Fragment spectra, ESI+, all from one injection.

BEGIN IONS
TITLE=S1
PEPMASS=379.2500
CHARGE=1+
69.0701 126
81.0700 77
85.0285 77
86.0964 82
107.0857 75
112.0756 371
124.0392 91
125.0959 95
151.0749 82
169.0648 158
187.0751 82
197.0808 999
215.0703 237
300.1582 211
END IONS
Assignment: Fragments with one fitting formula: 125.0959 C8H13O+, 124.0392 C6H6NO2+, 112.0756 C6H10NO+, 107.0857 C8H11+, 86.0964 C5H12N+, 85.0285 C4H5O2+, 81.0700 C6H9+, 69.0701 C5H9+. Retention 4.4 min.

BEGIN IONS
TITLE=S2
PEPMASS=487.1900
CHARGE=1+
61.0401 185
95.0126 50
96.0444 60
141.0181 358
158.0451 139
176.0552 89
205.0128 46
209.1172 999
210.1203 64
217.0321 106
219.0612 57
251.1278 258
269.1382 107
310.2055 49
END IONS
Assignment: Ranked ion formulas (unconfirmed): C19H32N2NaO11+, score 0.21. Fragments with one fitting formula: 96.0444 C5H6NO+. Retention 4.4 min.

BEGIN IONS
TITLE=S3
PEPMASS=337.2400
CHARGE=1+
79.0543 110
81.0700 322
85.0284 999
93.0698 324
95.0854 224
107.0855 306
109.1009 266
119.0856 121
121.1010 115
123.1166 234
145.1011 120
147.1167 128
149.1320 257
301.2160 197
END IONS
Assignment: Ranked ion formulas (unconfirmed): C17H37O4S+, score 0.78. If right, neutral C17H36O4S, [M+H]+. Assuming C17H37O4S+: assigned ions: 149.1320 C11H17+, 147.1167 C11H15+, 145.1011 C11H13+, 123.1166 C9H15+, 121.1010 C9H13+, 119.0856 C9H11+, 109.1009 C8H13+, 107.0855 C8H11+, 95.0854 C7H11+, 93.0698 C7H9+, 85.0284 C4H5O2+, 81.0700 C6H9+, 79.0543 C6H7+. Retention 4.6 min.

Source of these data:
Organism: Homo sapiens
Mass spectrometer: Q Exactive
Preparation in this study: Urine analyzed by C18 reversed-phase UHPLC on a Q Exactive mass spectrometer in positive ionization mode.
Clinical group: healthy
Material: urine
Method: C18 RP-UHPLC positive mode, Q Exactive
Study: SEED Grants - - Urine
MassIVE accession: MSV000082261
